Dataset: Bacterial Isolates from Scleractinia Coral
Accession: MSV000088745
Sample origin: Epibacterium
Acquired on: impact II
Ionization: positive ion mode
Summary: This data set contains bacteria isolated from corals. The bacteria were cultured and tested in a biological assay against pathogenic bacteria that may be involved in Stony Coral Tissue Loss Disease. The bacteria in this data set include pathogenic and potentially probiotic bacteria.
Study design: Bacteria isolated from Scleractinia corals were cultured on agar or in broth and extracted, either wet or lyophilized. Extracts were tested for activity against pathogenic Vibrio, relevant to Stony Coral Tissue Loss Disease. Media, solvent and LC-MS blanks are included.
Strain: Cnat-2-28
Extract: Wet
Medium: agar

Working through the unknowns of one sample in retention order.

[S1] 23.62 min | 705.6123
70.0646 / 267 = C4H8N+; 81.0694 / 23; 95.0852 / 33; 109.1006 / 21; 115.0862 / 1000 = C5H11N2O+; 121.1008 / 20; 133.0973 / 90 = C5H13N2O2+; 141.0650 / 26; 159.0759 / 45 = C6H11N2O3+; 291.2674 / 39; 387.3361 / 36; 406.3320 / 86 = C25H44NO3+; 423.3578 / 40 = C25H47N2O3+; 705.6113 / 512 = C43H81N2O5+ (precursor)
Annotation?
Ion C43H81N2O5+, likely [M+H]+ of C43H80N2O5; structure open.
Candidates for C43H80N2O5 [M+H]+, with the chance of each: CCCCCCCCC=CCCCCCCCC(=O)OC(C=CCCCCCCCC)CCCCCCCCC(=O)NC(CCCN)C(=O)O, p=0.17; CCCCCCCCC=CCCCCCCCC(=O)OC(CCCCCCCC=CCCCCCCCC)CC(=O)NC(CCCN)C(=O)O (in silico), p=0.08; CCCCCCC=CCC=CCCCCCCCCCC(=O)OC(CCCCCCCC)CCCCCCCC(=O)NC(CCCN)C(=O)O, p=0.04; something else, p=0.71

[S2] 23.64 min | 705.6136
70.0649 / 203 = C4H8N+; 95.0854 / 35; 113.0705 / 24; 115.0865 / 1000 = C5H11N2O+; 133.0974 / 86 = C5H13N2O2+; 159.0770 / 37; 291.2689 / 38; 387.3370 / 35; 406.3324 / 92 = C25H44NO3+; 423.3587 / 47 = C25H47N2O3+; 705.6133 / 694 = C43H81N2O5+ (precursor)
Which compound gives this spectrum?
Ion C43H81N2O5+, likely [M+H]+ of C43H80N2O5; structure open.
Candidates for C43H80N2O5 [M+H]+, with the chance of each: CCCCCCCCC=CCCCCCCCC(=O)OC(C=CCCCCCCCC)CCCCCCCCC(=O)NC(CCCN)C(=O)O, p=0.17; CCCCCCCCC=CCCCCCCCC(=O)OC(CCCCCCCC=CCCCCCCCC)CC(=O)NC(CCCN)C(=O)O (in silico), p=0.08; CCCCCCC=CCC=CCCCCCCCCCC(=O)OC(CCCCCCCC)CCCCCCCC(=O)NC(CCCN)C(=O)O, p=0.04; something else, p=0.71

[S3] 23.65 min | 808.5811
86.0963 / 192 = C5H12N+; 146.9819 / 1000 = C2H5NaO4P+; 265.2531 / 50 = C18H33O+; 603.5356 / 88; 625.5177 / 81; 808.5807 / 863 = C44H84NNaO8P+ (precursor)
Identity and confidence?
Ion C44H84NNaO8P+, likely [M+Na]+ of C44H84NO8P; structure open. Class: Glycerophospholipids.

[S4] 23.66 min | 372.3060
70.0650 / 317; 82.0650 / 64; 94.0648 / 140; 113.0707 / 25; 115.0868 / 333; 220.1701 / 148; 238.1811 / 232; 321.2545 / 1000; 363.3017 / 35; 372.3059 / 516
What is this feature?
Small ions: 115.0868 C5H11N2O+, 94.0648 C6H8N+, 82.0650 C5H8N+, 70.0650 C4H8N+. Often a marker: 70.0650 (proline immonium); isomers are possible.

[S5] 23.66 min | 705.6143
70.0650 / 219 = C4H8N+; 95.0861 / 24; 109.1012 / 24; 115.0866 / 1000 = C5H11N2O+; 133.0978 / 81 = C5H13N2O2+; 159.0774 / 39; 291.2682 / 40 = C20H35O+; 387.3384 / 34; 406.3334 / 99 = C25H44NO3+; 423.3592 / 45 = C25H47N2O3+; 705.6126 / 680 = C43H81N2O5+ (precursor)
Identity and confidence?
Ion C43H81N2O5+, likely [M+H]+ of C43H80N2O5; structure open.
Candidates for C43H80N2O5 [M+H]+, with the chance of each: CCCCCCCCC=CCCCCCCCC(=O)OC(C=CCCCCCCCC)CCCCCCCCC(=O)NC(CCCN)C(=O)O, p=0.17; CCCCCCCCC=CCCCCCCCC(=O)OC(CCCCCCCC=CCCCCCCCC)CC(=O)NC(CCCN)C(=O)O (in silico), p=0.08; CCCCCCC=CCC=CCCCCCCCCCC(=O)OC(CCCCCCCC)CCCCCCCC(=O)NC(CCCN)C(=O)O, p=0.04; something else, p=0.71

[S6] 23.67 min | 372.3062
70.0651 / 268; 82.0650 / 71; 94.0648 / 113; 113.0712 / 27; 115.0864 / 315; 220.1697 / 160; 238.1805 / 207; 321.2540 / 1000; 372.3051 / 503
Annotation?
Small ions: 115.0864 C5H11N2O+, 94.0648 C6H8N+, 82.0650 C5H8N+, 70.0651 C4H8N+. Often a marker: 70.0651 (proline immonium); isomers are possible.

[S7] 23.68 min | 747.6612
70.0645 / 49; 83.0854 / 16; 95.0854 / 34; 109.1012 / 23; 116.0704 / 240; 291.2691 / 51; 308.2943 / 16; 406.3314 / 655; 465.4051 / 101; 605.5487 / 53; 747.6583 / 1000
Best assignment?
Ranked ion formulas (unconfirmed): C46H87N2O5+, score 0.12. Small ions: 116.0704 C5H10NO2+, 95.0854 C7H11+, 70.0645 C4H8N+.

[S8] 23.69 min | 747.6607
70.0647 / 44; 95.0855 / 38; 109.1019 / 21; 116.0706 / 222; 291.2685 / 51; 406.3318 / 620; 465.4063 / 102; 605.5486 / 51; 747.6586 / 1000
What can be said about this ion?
Ranked ion formulas (unconfirmed): C46H87N2O5+, score 0.12. Small ions: 116.0706 C5H10NO2+, 95.0855 C7H11+, 70.0647 C4H8N+.

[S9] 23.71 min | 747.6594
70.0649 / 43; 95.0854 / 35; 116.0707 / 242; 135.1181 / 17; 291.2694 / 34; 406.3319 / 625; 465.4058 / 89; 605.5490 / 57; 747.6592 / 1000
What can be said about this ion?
Ranked ion formulas (unconfirmed): C46H87N2O5+, score 0.12. Small ions: 116.0707 C5H10NO2+, 95.0854 C7H11+, 70.0649 C4H8N+.

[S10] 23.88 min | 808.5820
81.0694 / 33; 86.0963 / 258 = C5H12N+; 146.9819 / 1000 = C2H5NaO4P+; 184.0744 / 85; 504.3456 / 113; 603.5348 / 77; 806.0760 / 210; 808.5818 / 806 = C44H84NNaO8P+ (precursor)
What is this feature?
Ion C44H84NNaO8P+, likely [M+Na]+ of C44H84NO8P; structure open. Class: Glycerophospholipids.

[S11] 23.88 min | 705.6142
70.0649 / 252 = C4H8N+; 115.0867 / 1000 = C5H11N2O+; 159.0771 / 45 = C6H11N2O3+; 291.2692 / 38; 406.3322 / 71 = C25H44NO3+; 705.6129 / 629 = C43H81N2O5+ (precursor)
What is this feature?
Ion C43H81N2O5+, likely [M+H]+ of C43H80N2O5; structure open.
Candidates for C43H80N2O5 [M+H]+, with the chance of each: CCCCCCCCC=CCCCCCCCC(=O)OC(C=CCCCCCCCC)CCCCCCCCC(=O)NC(CCCN)C(=O)O, p=0.17; CCCCCCCCC=CCCCCCCCC(=O)OC(CCCCCCCC=CCCCCCCCC)CC(=O)NC(CCCN)C(=O)O (in silico), p=0.08; CCCCCCC=CCC=CCCCCCCCCCC(=O)OC(CCCCCCCC)CCCCCCCC(=O)NC(CCCN)C(=O)O, p=0.04; something else, p=0.71

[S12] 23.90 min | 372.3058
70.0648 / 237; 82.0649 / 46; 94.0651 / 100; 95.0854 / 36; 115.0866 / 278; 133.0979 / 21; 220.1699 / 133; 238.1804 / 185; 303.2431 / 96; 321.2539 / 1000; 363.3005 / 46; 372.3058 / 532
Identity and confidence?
Small ions: 115.0866 C5H11N2O+, 94.0651 C6H8N+, 70.0648 C4H8N+. Often a marker: 70.0648 (proline immonium); isomers are possible.

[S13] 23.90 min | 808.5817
81.0694 / 32; 86.0964 / 284 = C5H12N+; 146.9818 / 1000 = C2H5NaO4P+; 184.0738 / 146; 504.3470 / 177; 603.5365 / 134; 806.0763 / 334; 808.5816 / 876 = C44H84NNaO8P+ (precursor)
Identity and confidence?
Ion C44H84NNaO8P+, likely [M+Na]+ of C44H84NO8P; structure open. Class: Glycerophospholipids.

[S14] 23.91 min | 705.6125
70.0650 / 277 = C4H8N+; 115.0867 / 1000 = C5H11N2O+; 133.0977 / 84 = C5H13N2O2+; 159.0767 / 46 = C6H11N2O3+; 291.2686 / 58 = C20H35O+; 406.3340 / 106 = C25H44NO3+; 705.6132 / 722 = C43H81N2O5+ (precursor)
Which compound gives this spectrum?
Ion C43H81N2O5+, likely [M+H]+ of C43H80N2O5; structure open.
Candidates for C43H80N2O5 [M+H]+, with the chance of each: CCCCCCCCC=CCCCCCCCC(=O)OC(C=CCCCCCCCC)CCCCCCCCC(=O)NC(CCCN)C(=O)O, p=0.17; CCCCCCCCC=CCCCCCCCC(=O)OC(CCCCCCCC=CCCCCCCCC)CC(=O)NC(CCCN)C(=O)O (in silico), p=0.08; CCCCCCC=CCC=CCCCCCCCCCC(=O)OC(CCCCCCCC)CCCCCCCC(=O)NC(CCCN)C(=O)O, p=0.04; something else, p=0.71

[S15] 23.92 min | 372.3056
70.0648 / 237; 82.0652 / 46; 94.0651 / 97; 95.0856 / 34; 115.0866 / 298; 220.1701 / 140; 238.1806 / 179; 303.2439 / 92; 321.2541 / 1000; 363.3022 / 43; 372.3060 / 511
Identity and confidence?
Small ions: 115.0866 C5H11N2O+, 94.0651 C6H8N+, 70.0648 C4H8N+. Often a marker: 70.0648 (proline immonium); isomers are possible.

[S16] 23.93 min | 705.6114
70.0647 / 235 = C4H8N+; 115.0870 / 1000 = C5H11N2O+; 184.0753 / 43 = C12H10NO+; 406.3336 / 86 = C25H44NO3+; 705.6122 / 687 = C43H81N2O5+ (precursor)
Annotation?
Ion C43H81N2O5+, likely [M+H]+ of C43H80N2O5; structure open. A better scan would help confirm this.
Candidates for C43H80N2O5 [M+H]+, with the chance of each: CCCCCCCCC=CCCCCCCCC(=O)OC(C=CCCCCCCCC)CCCCCCCCC(=O)NC(CCCN)C(=O)O, p=0.16; CCCCCCCCC=CCCCCCCCC(=O)OC(CCCCCCCC=CCCCCCCCC)CC(=O)NC(CCCN)C(=O)O (in silico), p=0.07; CCCCCCC=CCC=CCCCCCCCCCC(=O)OC(CCCCCCCC)CCCCCCCC(=O)NC(CCCN)C(=O)O, p=0.03; something else, p=0.74
